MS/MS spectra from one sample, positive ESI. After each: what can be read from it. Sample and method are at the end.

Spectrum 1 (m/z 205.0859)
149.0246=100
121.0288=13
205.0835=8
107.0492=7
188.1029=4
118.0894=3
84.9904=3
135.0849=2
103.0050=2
The ion is C12H13O3+. This scan alone may not settle the call. Retention time: 81 s.

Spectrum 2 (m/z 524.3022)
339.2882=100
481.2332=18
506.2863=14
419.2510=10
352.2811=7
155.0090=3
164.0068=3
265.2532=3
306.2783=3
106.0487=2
No formula scored well. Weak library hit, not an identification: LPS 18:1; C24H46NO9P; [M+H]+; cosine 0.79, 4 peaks. Retention time: 82 s.

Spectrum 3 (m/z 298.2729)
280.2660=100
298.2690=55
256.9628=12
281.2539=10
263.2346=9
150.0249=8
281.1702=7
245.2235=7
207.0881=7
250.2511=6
Best ion formula, uncertain: C18H36NO2+. This scan alone may not settle the call. Retention time: 84 s.

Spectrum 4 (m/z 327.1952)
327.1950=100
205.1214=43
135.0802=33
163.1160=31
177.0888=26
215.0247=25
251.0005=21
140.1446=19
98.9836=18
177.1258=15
Best ion formula, uncertain: C21H27O3+. This scan alone may not settle the call. Retention time: 84 s.

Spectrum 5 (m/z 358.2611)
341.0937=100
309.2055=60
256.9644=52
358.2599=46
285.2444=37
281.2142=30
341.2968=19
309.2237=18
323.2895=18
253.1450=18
No formula scored well. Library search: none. Retention time: 85 s.

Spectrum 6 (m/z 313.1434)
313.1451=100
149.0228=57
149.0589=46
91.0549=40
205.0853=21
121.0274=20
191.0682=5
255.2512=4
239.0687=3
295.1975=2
[M+H]+ of C19H20O4; a weak lead is Benzyl butyl phthalate, CCCCOC(=O)c1ccccc1C(=O)OCc1ccccc1 or something close to it. (p = 0.68). Retention time: 86 s.
Possible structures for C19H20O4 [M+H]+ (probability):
Benzyl butyl phthalate, CCCCOC(=O)c1ccccc1C(=O)OCc1ccccc1, p=68%
not listed, p=32%
Assigned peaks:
m/z 313.1451 C19H21O4+ (precursor)
m/z 239.0687 C15H11O3+ (loss of C4H10O)
m/z 205.0853 C12H13O3+
m/z 149.0589 C9H9O2+
m/z 149.0228 C8H5O3+
m/z 121.0274 C7H5O2+
m/z 91.0549 C7H7+

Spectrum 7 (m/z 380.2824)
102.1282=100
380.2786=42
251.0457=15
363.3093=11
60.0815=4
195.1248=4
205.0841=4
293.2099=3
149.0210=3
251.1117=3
Small ions: 102.1282 C6H16N+. Ranked ion formulas (unconfirmed): C22H38NO4+ (43% of fragment height). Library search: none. Retention time: 86 s.

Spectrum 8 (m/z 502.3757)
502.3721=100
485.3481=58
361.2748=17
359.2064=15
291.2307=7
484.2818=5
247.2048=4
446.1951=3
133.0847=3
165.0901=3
C27H52NO7+; most likely C27H48O7 as [M+NH4]+. No structure assigned. (p = 0.87). Retention time: 87 s.
Possible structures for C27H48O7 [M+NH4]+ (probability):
CCCCCCC(C)(C)c1ccc(OCCOCCOCCOCCOCCOCCO)cc1, p=13%
CCCCCCCCCc1ccc(OCCOCCOCCOCCOCCOCCO)cc1, p=12%
not listed, p=75%
Assigned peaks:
m/z 502.3721 C27H52NO7+ (precursor)
m/z 485.3481 C27H49O7+ (loss of NH3)
m/z 359.2064 C18H31O7+
m/z 247.2048 C17H27O+
m/z 165.0901 C10H13O2+

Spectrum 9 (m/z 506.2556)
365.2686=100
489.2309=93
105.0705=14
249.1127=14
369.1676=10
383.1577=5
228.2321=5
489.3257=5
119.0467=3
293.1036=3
Best ion formula, uncertain: C30H36NO6+. Retention time: 87 s.

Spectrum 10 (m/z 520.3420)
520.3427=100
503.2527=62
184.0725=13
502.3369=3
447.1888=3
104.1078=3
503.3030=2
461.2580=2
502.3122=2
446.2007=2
The ion is C26H51NO7P+. Retention time: 87 s.

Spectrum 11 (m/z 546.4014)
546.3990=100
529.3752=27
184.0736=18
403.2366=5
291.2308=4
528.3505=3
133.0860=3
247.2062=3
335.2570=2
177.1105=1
Neutral losses: NH3 to 529.3752. No formula scored well. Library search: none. Retention time: 88 s.

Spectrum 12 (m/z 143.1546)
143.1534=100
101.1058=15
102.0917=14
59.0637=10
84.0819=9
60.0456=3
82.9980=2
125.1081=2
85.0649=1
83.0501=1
Best ion formula, uncertain: C8H19N2+. This ion alone may not settle the call. Retention time: 88 s.

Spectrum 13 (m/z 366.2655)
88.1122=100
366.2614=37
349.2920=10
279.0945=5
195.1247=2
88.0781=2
Best ion formula, uncertain: C21H36NO4+. (p = 0.85). Retention time: 90 s.
Assigned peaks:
m/z 366.2614 C21H36NO4+ (precursor)
m/z 88.1122 C5H14N+

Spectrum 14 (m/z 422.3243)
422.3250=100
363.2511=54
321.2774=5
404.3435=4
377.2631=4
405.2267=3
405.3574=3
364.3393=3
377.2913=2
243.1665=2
The ion is C23H45NNaO4+. Likely class: Fatty Acyls. This scan alone may not settle the call. (p = 0.91). Retention time: 90 s.
Assigned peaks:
m/z 422.3250 C23H45NNaO4+ (precursor)
m/z 363.2511 C20H36NaO4+ (loss of C3H9N)

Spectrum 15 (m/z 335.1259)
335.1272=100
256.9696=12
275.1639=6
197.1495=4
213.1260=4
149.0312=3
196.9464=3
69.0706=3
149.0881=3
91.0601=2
The ion is C19H20NaO4+. This ion alone may not settle the call. Retention time: 91 s.

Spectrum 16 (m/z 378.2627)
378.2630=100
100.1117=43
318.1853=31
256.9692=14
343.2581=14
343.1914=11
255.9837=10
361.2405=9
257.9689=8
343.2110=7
The ion is C22H36NO4+. This scan alone may not settle the call. Retention time: 92 s.

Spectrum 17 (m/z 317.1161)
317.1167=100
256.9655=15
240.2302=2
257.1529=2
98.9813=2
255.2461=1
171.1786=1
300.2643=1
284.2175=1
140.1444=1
Best ion formula, uncertain: C16H22KO4+. This ion alone may not settle the call. Retention time: 94 s.

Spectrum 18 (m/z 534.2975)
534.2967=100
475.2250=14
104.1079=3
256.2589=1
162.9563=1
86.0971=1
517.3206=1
C24H50KNO7P+; most likely C24H50NO7P as [M+K]+. No structure assigned. Likely class: Glycerophospholipids. (p = 0.83). Retention time: 95 s.
Assigned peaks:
m/z 534.2967 C24H50KNO7P+ (precursor)
m/z 475.2250 C21H41KO7P+ (loss of C3H9N)
m/z 162.9563 C2H5KO4P+
m/z 104.1079 C5H14NO+
m/z 86.0971 C5H12N+

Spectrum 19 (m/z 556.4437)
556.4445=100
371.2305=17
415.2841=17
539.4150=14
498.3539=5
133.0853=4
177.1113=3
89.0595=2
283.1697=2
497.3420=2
The ion is C28H62NO9+. Retention time: 96 s.

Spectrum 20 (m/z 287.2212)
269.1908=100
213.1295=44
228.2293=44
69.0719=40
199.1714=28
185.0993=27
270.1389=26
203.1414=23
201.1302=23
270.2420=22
Best ion formula, uncertain: C16H31O4+. This scan alone may not settle the call. Retention time: 97 s.

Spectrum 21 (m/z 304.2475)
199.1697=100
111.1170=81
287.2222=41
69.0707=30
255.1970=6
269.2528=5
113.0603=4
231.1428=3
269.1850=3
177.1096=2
Ranked ion formulas (unconfirmed): C16H34NO4+ (64% of fragment height). Assuming C16H34NO4+: fragment formulas: 287.2222 C16H31O4+, 255.1970 C15H27O3+, 199.1697 C12H23O2+, 113.0603 C6H9O2+, 111.1170 C8H15+, 69.0707 C5H9+. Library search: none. Retention time: 97 s.

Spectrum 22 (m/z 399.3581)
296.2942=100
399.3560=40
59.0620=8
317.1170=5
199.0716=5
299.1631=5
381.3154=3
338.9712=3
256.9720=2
[M+H]+ of C23H46N2O3; probably pendecamaine, CCCCCCCCCCCCCCCC(=O)NCCC[N+](C)(C)CC(=O)[O-] or a near isomer. Likely class: Carboxylic acids and derivatives. (p = 0.80). Retention time: 97 s.
Possible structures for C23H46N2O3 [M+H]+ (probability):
pendecamaine, CCCCCCCCCCCCCCCC(=O)NCCC[N+](C)(C)CC(=O)[O-], p=80%
not listed, p=20%
Assigned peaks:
m/z 399.3560 C23H47N2O3+ (precursor)
m/z 296.2942 C19H38NO+

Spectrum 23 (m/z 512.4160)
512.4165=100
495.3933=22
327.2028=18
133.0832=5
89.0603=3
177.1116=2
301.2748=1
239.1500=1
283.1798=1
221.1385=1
Best ion formula, uncertain: C26H58NO8+. This scan alone may not settle the call. Retention time: 98 s.

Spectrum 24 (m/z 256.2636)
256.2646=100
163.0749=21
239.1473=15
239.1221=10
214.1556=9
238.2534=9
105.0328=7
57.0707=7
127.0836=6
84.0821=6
Best ion formula, uncertain: C16H34NO+. Retention time: 99 s.

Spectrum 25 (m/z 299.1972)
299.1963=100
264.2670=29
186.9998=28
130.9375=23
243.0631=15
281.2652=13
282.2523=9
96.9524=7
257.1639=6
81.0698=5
Small ions: 81.0698 C6H9+. No formula scored well. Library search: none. Retention time: 99 s.

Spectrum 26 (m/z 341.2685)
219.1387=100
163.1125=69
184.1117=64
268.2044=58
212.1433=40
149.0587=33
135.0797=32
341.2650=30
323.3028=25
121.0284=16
No formula scored well. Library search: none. Retention time: 99 s.

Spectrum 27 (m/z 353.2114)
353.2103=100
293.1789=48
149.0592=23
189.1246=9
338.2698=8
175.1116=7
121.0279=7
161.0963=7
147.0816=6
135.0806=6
Best ion formula, uncertain: C23H29O3+. This scan alone may not settle the call. Retention time: 100 s.

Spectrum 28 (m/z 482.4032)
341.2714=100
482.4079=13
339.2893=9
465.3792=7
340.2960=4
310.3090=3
Ranked ion formulas (unconfirmed): C32H52NO2+ (51% of fragment height). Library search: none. Retention time: 100 s.

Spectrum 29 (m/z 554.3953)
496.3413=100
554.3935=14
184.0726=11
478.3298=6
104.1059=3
Ranked ion formulas (unconfirmed): C33H52N3O4+ (95% of fragment height). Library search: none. Retention time: 100 s.

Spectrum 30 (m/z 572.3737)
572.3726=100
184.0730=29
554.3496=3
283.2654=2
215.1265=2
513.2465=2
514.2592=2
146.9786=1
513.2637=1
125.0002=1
Probably LPC 22:4, C30H54NO7P, as [M+H]+. (p = 0.80). Retention time: 101 s.
Assigned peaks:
m/z 572.3726 C30H55NO7P+ (precursor)
m/z 215.1265 C11H19O4+
m/z 184.0730 C5H15NO4P+

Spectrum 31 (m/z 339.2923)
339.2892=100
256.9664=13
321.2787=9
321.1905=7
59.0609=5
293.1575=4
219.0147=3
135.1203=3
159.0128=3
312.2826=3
Best ion formula, uncertain: C21H39O3+. This scan alone may not settle the call. Retention time: 101 s.

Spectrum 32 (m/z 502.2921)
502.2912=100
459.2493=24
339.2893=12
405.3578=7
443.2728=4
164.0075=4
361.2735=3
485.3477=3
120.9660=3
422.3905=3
Tentatively the lipid LPE 18:1 (C23H46NO7P, [M+Na]+). This scan alone may not settle the call. (p = 0.64). Retention time: 103 s.
Assigned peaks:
m/z 502.2912 C23H46NNaO7P+ (precursor)
m/z 459.2493 C21H41NaO7P+ (loss of C2H5N)
m/z 339.2893 C21H39O3+
m/z 164.0075 C2H8NNaO4P+

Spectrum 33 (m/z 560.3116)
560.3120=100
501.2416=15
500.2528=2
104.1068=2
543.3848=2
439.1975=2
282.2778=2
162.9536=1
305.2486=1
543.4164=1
Best ion formula, uncertain: C26H52KNO7P+. This scan alone may not settle the call. Retention time: 103 s.

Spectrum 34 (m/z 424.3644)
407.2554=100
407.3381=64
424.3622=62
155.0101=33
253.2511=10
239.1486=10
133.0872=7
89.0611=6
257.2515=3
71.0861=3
Best ion formula, uncertain: C22H50NO6+. This ion alone may not settle the call. Retention time: 110 s.

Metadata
Organism or sample type: Mus musculus
Strain: C57BL/6
Time: 24 weeks of age
Material: sciatic nerve
Treatment: high-fat diet, diet reversed to control
Study: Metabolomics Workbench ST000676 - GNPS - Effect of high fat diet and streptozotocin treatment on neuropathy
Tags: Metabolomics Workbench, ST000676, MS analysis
